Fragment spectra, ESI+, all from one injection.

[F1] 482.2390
327.1592: 0.542 | 355.1539: 0.650 (C21H23O5+) | 369.1688: 0.519 | 373.1649: 0.498 (C21H25O6+) | 387.1804: 0.718 (C22H27O6+ loss of C2H9NO3) | 405.1939: 0.493 | 415.1692: 0.769 | 433.1882: 1.000 | 447.1958: 0.890 | 465.2117: 0.432 (C24H33O9+ loss of NH3)
Identity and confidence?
Ion formula C24H36NO9+; adduct and structure open. tR 509 s.

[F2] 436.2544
111.0442: 0.837 (C6H7O2+) | 129.0547: 0.304 (C6H9O3+) | 143.0704: 0.511 (C7H11O3+) | 161.0813: 0.375 (C7H13O4+) | 169.0863: 0.273 (C9H13O3+) | 201.1117: 0.281 (C10H17O4+) | 215.1278: 0.659 (C11H19O4+) | 316.1549: 0.255 | 401.2200: 1.000 | 419.2108: 0.260
Best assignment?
C20H38NO9+; most likely C20H34O9 as [M+NH4]+. No structure assigned. tR 510 s.

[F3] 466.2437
297.1488: 0.498 | 311.1642: 0.519 | 339.1592: 0.591 (C21H23O4+) | 353.1753: 0.682 (C22H25O4+) | 371.1858: 0.791 (C22H27O5+ loss of C2H9NO3) | 399.1818: 0.777 (C23H27O6+ loss of CH9NO2) | 403.2159: 0.497 | 417.1973: 0.855 | 431.2086: 1.000 | 449.2233: 0.802
Identity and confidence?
C24H36NO8+; most likely C24H32O8 as [M+NH4]+. No structure assigned. tR 512 s.

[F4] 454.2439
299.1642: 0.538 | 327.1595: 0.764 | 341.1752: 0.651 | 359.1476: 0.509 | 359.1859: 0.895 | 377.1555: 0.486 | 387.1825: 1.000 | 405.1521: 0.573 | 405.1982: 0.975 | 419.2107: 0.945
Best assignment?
C23H36NO8+; most likely C23H32O8 as [M+NH4]+. No structure assigned. tR 514 s.

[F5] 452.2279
297.1489: 0.492 | 325.1435: 0.455 (C20H21O4+) | 343.1540: 0.470 (C20H23O5+) | 357.1696: 0.962 (C21H25O5+ loss of C2H9NO3) | 375.1806: 0.601 (C21H27O6+ loss of C2H7NO2) | 385.1620: 0.750 | 389.1963: 0.480 (C22H29O6+ loss of CH5NO2) | 403.1748: 0.990 (C22H27O7+ loss of CH7NO) | 417.1868: 1.000 | 435.2026: 0.848 (C23H31O8+ loss of NH3)
What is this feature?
Ion formula C23H34NO8+; adduct and structure open. tR 515 s.

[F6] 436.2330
323.1658: 0.442 | 341.1755: 0.609 (C21H25O4+ loss of C2H9NO3) | 355.1910: 0.456 (C22H27O4+ loss of CH7NO3) | 359.1862: 0.500 (C21H27O5+ loss of C2H7NO2) | 369.1700: 0.559 (C22H25O5+ loss of CH9NO2) | 373.2017: 0.555 (C22H29O5+ loss of CH5NO2) | 387.1836: 0.884 | 401.1958: 0.979 (C23H29O6+ loss of H2O + NH3) | 404.2126: 0.456 | 419.2116: 1.000
Best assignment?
Ion formula C23H34NO7+; adduct and structure open. tR 516 s.

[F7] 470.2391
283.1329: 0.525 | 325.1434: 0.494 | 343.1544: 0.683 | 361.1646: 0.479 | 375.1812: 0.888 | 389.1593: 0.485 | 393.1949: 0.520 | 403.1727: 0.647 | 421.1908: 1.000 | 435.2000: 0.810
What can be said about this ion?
C23H36NO9+; most likely C23H32O9 as [M+NH4]+. No structure assigned. tR 517 s.

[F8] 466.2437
311.1642: 0.503 | 339.1587: 0.481 (C21H23O4+) | 353.1751: 0.512 (C22H25O4+) | 371.1856: 0.725 (C22H27O5+ loss of C2H9NO3) | 389.1989: 0.432 | 399.1810: 0.908 (C23H27O6+ loss of CH9NO2) | 413.1918: 0.385 | 417.1954: 0.917 | 431.2051: 1.000 | 449.2219: 0.540
Identity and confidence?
C24H36NO8+; most likely C24H32O8 as [M+NH4]+. No structure assigned. tR 519 s.

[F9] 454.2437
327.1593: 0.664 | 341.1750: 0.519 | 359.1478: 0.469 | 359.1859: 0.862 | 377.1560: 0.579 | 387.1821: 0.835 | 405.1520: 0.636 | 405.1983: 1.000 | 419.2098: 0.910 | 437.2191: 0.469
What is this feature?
C23H36NO8+; most likely C23H32O8 as [M+NH4]+. No structure assigned. tR 520 s.

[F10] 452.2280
269.1536: 0.454 (C18H21O2+) | 297.1490: 0.539 | 325.1434: 0.480 (C20H21O4+) | 343.1542: 0.453 (C20H23O5+) | 357.1695: 0.904 (C21H25O5+ loss of C2H9NO3) | 375.1801: 0.632 (C21H27O6+ loss of C2H7NO2) | 385.1627: 0.614 | 403.1730: 1.000 | 417.1857: 0.782 | 435.1997: 0.589
Which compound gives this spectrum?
C23H34NO8+; most likely C23H30O8 as [M+NH4]+. No structure assigned. Class: Prenol lipids. tR 521 s.

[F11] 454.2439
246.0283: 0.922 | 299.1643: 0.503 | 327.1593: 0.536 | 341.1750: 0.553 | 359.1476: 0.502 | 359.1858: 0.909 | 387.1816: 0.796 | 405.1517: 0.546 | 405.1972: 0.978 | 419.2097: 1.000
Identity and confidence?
C23H36NO8+; most likely C23H32O8 as [M+NH4]+. No structure assigned. tR 526 s.

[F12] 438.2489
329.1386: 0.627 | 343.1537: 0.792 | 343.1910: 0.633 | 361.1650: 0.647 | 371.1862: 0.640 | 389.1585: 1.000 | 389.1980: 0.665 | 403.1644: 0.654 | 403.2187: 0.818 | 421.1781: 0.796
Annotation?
C23H36NO7+; most likely C23H32O7 as [M+NH4]+. No structure assigned. Much of the strong signal is not assigned to this ion. tR 526 s.

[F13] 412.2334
271.2268: 0.894 (C16H31O3+) | 285.1485: 0.598 (C18H21O3+) | 299.1644: 0.726 (C19H23O3+) | 303.1228: 0.622 | 317.1749: 0.784 (C19H25O4+ loss of C2H9NO3) | 345.1701: 0.926 (C20H25O5+ loss of CH9NO2) | 363.1433: 0.794 | 363.1814: 1.000 (C20H27O6+ loss of CH7NO) | 377.1997: 0.896 | 395.1634: 0.617
What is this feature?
C21H34NO7+; most likely C21H30O7 as [M+NH4]+. No structure assigned. tR 526 s.

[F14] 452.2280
297.1488: 0.668 | 325.1436: 0.533 (C20H21O4+) | 343.1546: 0.540 (C20H23O5+) | 357.1693: 0.937 (C21H25O5+ loss of C2H9NO3) | 375.1799: 0.660 (C21H27O6+ loss of C2H7NO2) | 385.1618: 0.865 | 389.1955: 0.630 (C22H29O6+ loss of CH5NO2) | 403.1733: 1.000 | 417.1842: 0.916 | 435.2016: 0.917 (C23H31O8+ loss of NH3)
What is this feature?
Ion formula C23H34NO8+; adduct and structure open. tR 528 s.

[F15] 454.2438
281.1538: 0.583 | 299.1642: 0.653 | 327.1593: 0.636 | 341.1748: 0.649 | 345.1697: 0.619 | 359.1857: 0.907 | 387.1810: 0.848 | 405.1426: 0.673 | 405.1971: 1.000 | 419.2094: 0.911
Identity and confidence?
C23H36NO8+; most likely C23H32O8 as [M+NH4]+. No structure assigned. tR 532 s.

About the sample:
Source given for the study: Ocean Environmental Samples
Acquired on: Q Exactive
Method: Q Exactive LC-MS
Title: 220420 PlumesBlooms EnvMetabOrbi
Repository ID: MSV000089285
